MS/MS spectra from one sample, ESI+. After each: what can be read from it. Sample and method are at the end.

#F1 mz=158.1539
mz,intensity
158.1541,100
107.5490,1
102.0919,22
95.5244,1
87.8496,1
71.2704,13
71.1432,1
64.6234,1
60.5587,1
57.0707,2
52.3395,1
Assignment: C9H20NO+; most likely C9H19NO as [M+H]+. No structure assigned. RT 8.2 min.
Peak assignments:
158.1541 precursor
102.0919 C5H12NO+ (loss of C4H8)
57.0707 C4H9+

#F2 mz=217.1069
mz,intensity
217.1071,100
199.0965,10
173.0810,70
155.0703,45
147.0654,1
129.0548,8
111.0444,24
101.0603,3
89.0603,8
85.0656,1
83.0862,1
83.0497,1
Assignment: C10H17O5+; most likely C10H16O5 as [M+H]+. No structure assigned. A better scan would help confirm this. RT 8.3 min.
Peak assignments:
217.1071 precursor
199.0965 C10H15O4+ (loss of H2O)
173.0810 C8H13O4+ (loss of C2H4O)
155.0703 C8H11O3+ (loss of C2H6O2)
129.0548 C6H9O3+ (loss of C4H8O2)
111.0444 C6H7O2+
101.0603 C5H9O2+
89.0603 C4H9O2+
Structure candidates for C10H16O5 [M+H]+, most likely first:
Lactone G (AA-DEG), O=C1CCCCC(=O)OCCOCCO1: 0.45
other: 0.55

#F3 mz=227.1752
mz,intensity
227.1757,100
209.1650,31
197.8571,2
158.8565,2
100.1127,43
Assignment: Tentative composition C12H23N2O2+. A better scan would help confirm this. RT 8.5 min.
Peak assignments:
227.1757 precursor
209.1650 C12H21N2O+ (loss of H2O)
100.1127 C6H14N+

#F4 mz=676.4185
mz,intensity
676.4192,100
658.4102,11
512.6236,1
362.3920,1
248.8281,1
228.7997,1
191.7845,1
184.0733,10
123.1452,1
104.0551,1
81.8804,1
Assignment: Formula candidates: C34H63NO10P+ (54% of fragment height); C39H59NNaO7+ (54% of fragment height). RT 8.5 min.

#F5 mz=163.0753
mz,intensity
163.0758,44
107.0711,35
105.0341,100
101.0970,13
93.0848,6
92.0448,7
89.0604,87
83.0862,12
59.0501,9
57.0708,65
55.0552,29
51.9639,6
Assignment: Tentative composition C10H11O2+. A better scan would help confirm this. RT 8.6 min.

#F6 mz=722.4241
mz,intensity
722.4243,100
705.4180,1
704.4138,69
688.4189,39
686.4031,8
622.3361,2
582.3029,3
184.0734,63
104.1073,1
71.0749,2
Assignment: Formula candidates: C46H57FNO5+ (96% of fragment height); C35H65NO12P+ (93% of fragment height). The first would be C46H56FNO5 as [M+H]+. If C46H57FNO5+: fragment formulas: 704.4138 C46H55FNO4+, 686.4031 C46H53FNO3+. RT 8.7 min.

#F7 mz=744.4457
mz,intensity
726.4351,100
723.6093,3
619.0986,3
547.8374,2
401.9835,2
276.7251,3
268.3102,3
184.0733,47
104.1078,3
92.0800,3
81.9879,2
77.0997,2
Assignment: Neutral losses: H2O to 726.4351. Formula candidates: C40H62N3O10+ (56% of fragment height). RT 8.9 min.

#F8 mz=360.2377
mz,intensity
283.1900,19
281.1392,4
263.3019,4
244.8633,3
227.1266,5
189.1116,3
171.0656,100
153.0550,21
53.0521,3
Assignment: Low-mass fragments fit 153.0550 C8H9O3+. Formula candidates: C16H35NNaO6+ (75% of fragment height). RT 8.9 min.

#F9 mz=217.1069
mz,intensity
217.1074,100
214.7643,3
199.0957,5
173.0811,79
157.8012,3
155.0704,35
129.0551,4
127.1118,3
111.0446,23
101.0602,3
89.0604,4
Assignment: [M+H]+ of C10H16O5; a weak lead is Lactone G (AA-DEG), O=C1CCCCC(=O)OCCOCCO1 or something close to it. RT 9.1 min.
Peak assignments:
217.1074 precursor
173.0811 C8H13O4+ (loss of C2H4O)
155.0704 C8H11O3+ (loss of C2H6O2)
129.0551 C6H9O3+ (loss of C4H8O2)
111.0446 C6H7O2+
101.0602 C5H9O2+
89.0604 C4H9O2+
Structure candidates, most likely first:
Lactone G (AA-DEG), O=C1CCCCC(=O)OCCOCCO1 as [M+H]+: 0.32
bis(2-hydroxyethyl) hexanedioate, O=C(CCCCC(=O)OCCO)OCCO as [M+H-H2O]+: 0.07
6-[2-(2-hydroxyethoxy)ethoxy]-6-oxohexanoic acid, O=C(O)CCCCC(=O)OCCOCCO as [M+H-H2O]+: 0.06
other: 0.55

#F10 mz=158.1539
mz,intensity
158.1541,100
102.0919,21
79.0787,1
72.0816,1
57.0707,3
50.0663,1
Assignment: Low-mass fragments fit 102.0919 C5H12NO+, 72.0816 C4H10N+, 57.0707 C4H9+. RT 9.1 min.

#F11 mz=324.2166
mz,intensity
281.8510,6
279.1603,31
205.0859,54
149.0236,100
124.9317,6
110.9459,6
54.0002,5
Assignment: Tentative composition C18H30NO4+. A better scan would help confirm this. RT 9.2 min.
Peak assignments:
279.1603 C16H23O4+ (loss of C2H7N)
149.0236 C8H5O3+

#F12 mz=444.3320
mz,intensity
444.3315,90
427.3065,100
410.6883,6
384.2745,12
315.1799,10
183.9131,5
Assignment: [M+NH4]+ of C24H42O6; best candidate, uncertain: CC(C)(C)CC(C)(C)c1ccc(OCCOCCOCCOCCOCCO)cc1. A better scan would help confirm this. RT 9.5 min.
Peak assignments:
444.3315 precursor
427.3065 C24H43O6+ (loss of NH3)
384.2745 C21H38NO5+ (loss of C3H8O)
315.1799 C16H27O6+
Structure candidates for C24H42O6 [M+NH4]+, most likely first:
CC(C)(C)CC(C)(C)c1ccc(OCCOCCOCCOCCOCCO)cc1: 0.60
CCCCCC(C)(C)c1ccc(OCCOCCOCCOCCOCCO)cc1: 0.03
other: 0.37

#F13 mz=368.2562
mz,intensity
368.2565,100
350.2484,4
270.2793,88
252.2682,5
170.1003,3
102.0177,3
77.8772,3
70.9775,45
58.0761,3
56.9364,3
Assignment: Probably SPBP 17:0;O2, C17H38NO5P, as [M+H]+. RT 9.6 min.
Peak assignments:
368.2565 precursor
270.2793 C17H36NO+ (loss of H3PO4)

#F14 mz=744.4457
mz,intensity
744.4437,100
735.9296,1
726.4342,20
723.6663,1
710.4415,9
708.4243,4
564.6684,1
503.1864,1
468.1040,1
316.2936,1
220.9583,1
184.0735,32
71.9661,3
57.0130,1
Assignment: Neutral losses: H2O to 726.4342, 2 H2O to 708.4243. RT 9.9 min.

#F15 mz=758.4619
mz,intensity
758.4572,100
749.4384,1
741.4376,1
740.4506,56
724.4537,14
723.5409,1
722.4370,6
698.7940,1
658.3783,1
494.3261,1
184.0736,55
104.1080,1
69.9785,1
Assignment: Neutral losses: H2O to 740.4506, 2 H2O to 722.4370. Formula candidates: C41H64N3O10+ (77% of fragment height); C39H69NO11P+ (80% of fragment height); C44H65NNaO8+ (80% of fragment height). RT 9.9 min.

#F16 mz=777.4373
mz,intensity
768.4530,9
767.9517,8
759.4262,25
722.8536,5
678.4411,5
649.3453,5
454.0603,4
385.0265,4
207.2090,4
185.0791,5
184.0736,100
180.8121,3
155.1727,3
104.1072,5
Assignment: Neutral losses: H2O to 759.4262. Low-mass fragments fit 104.1072 C5H14NO+. RT 10.0 min.

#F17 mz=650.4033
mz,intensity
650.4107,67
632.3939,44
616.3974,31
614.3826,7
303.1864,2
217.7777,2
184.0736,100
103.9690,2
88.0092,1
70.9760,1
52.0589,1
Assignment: Formula candidates: C34H56N3O9+ (81% of fragment height). The first would be C34H55N3O9 as [M+H]+. If C34H56N3O9+: fragment formulas: 632.3939 C34H54N3O8+, 614.3826 C34H52N3O7+. RT 10.0 min.

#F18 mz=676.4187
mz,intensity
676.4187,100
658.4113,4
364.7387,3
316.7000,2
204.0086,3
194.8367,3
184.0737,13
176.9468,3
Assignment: C34H63NO10P+; most likely C34H62NO10P as [M+H]+. No structure assigned. A better scan would help confirm this. RT 10.1 min.
Peak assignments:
676.4187 precursor
658.4113 C34H61NO9P+ (loss of H2O)
176.9468 C3NO6P+•

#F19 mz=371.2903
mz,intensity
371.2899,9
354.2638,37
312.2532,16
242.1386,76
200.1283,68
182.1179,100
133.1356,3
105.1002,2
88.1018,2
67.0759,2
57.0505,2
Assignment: C20H39N2O4+; most likely C20H35NO4 as [M+NH4]+. No structure assigned. RT 10.3 min.
Peak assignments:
371.2899 precursor
354.2638 C20H36NO4+ (loss of NH3)
312.2532 C18H34NO3+ (loss of C2H5NO)
242.1386 C12H20NO4+
200.1283 C10H18NO3+
182.1179 C10H16NO2+

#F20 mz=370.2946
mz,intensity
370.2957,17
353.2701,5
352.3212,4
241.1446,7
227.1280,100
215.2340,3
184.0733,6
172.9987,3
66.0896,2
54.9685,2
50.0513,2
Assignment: Tentative composition C21H40NO4+. RT 10.4 min.
Peak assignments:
370.2957 precursor
353.2701 C21H37O4+ (loss of NH3)
241.1446 C13H21O4+
227.1280 C12H19O4+

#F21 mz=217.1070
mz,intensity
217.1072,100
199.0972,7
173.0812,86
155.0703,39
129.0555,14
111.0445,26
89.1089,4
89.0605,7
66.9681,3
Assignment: [M+H]+ of C10H16O5; a weak lead is Lactone G (AA-DEG), O=C1CCCCC(=O)OCCOCCO1 or something close to it. RT 10.4 min.
Peak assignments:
217.1072 precursor
199.0972 C10H15O4+ (loss of H2O)
173.0812 C8H13O4+ (loss of C2H4O)
155.0703 C8H11O3+ (loss of C2H6O2)
129.0555 C6H9O3+ (loss of C4H8O2)
111.0445 C6H7O2+
89.0605 C4H9O2+
Structure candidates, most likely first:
Lactone G (AA-DEG), O=C1CCCCC(=O)OCCOCCO1 as [M+H]+: 0.32
bis(2-hydroxyethyl) hexanedioate, O=C(CCCCC(=O)OCCO)OCCO as [M+H-H2O]+: 0.07
6-[2-(2-hydroxyethoxy)ethoxy]-6-oxohexanoic acid, O=C(O)CCCCC(=O)OCCOCCO as [M+H-H2O]+: 0.06
other: 0.55

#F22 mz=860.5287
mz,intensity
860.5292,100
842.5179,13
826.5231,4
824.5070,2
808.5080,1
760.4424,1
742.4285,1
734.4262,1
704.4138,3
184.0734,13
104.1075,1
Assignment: Neutral losses: H2O to 842.5179, 2 H2O to 824.5070. Low-mass fragments fit 104.1075 C5H14NO+. RT 10.5 min.

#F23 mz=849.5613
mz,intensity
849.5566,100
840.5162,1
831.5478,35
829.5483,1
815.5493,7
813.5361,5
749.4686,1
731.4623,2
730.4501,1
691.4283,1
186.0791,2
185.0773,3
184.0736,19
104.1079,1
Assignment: Neutral losses: H2O to 831.5478, 2 H2O to 813.5361. RT 10.8 min.

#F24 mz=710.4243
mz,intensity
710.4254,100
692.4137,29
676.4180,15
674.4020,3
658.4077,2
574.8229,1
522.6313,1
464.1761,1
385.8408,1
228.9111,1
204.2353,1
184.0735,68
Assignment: [M+H]+ of C34H64NO12P; a weak lead is CCCCCOC(=O)CCCCCCC(=O)OCC(COP(=O)([O-])OCC[N+](C)(C)C)OC(=O)CCCCCCC(=O)OCCCCC or something close to it. RT 10.8 min.
Peak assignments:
710.4254 precursor
692.4137 C34H63NO11P+ (loss of H2O)
Structure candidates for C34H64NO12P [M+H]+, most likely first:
CCCCCOC(=O)CCCCCCC(=O)OCC(COP(=O)([O-])OCC[N+](C)(C)C)OC(=O)CCCCCCC(=O)OCCCCC: 0.13
CCCCCCCCOC(=O)CCCCCCCC(=O)OCC(COP(=O)([O-])OCC[N+](C)(C)C)OC(=O)CCCCCCCC(=O)O (in silico): 0.03
other: 0.84

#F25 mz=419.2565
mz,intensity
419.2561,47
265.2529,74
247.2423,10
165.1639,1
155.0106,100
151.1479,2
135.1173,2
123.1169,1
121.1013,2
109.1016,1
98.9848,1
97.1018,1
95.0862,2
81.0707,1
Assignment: Tentative composition C21H40O6P+. RT 11.2 min.
Peak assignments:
419.2561 precursor
265.2529 C18H33O+
247.2423 C18H31+
155.0106 C3H8O5P+

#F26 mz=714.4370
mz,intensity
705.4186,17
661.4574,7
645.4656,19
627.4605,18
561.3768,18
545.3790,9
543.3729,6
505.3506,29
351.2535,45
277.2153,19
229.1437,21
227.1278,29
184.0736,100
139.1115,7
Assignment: Probably PS 31:4, C37H64NO10P, as [M+H]+. RT 11.2 min.
Peak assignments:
351.2535 C21H35O4+
277.2153 C18H29O2+
229.1437 C12H21O4+
227.1278 C12H19O4+
139.1115 C9H15O+

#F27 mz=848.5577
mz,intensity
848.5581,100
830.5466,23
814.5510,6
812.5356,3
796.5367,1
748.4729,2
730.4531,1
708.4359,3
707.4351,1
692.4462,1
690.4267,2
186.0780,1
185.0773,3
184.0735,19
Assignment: Neutral losses: H2O to 830.5466, 2 H2O to 812.5356. RT 11.3 min.

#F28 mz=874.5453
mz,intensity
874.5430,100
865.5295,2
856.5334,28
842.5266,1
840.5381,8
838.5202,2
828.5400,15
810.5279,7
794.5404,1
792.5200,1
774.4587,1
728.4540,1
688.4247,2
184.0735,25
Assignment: Neutral losses: H2O to 856.5334, CH2O2 + H2O to 810.5279. RT 11.4 min.

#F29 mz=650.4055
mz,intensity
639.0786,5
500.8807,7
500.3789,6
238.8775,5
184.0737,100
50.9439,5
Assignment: Tentative composition C32H61NO10P+. RT 11.4 min.

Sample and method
Instrument: Q Exactive
Preparation in this study: Mouse whole brain chloroform lipid extract diluted 3x; reverse phase LC, Q Exactive, positive electrospray, MS/MS with inclusion list at several collision energies.
Run details: run type: standard; material: lipid standard mix
Project: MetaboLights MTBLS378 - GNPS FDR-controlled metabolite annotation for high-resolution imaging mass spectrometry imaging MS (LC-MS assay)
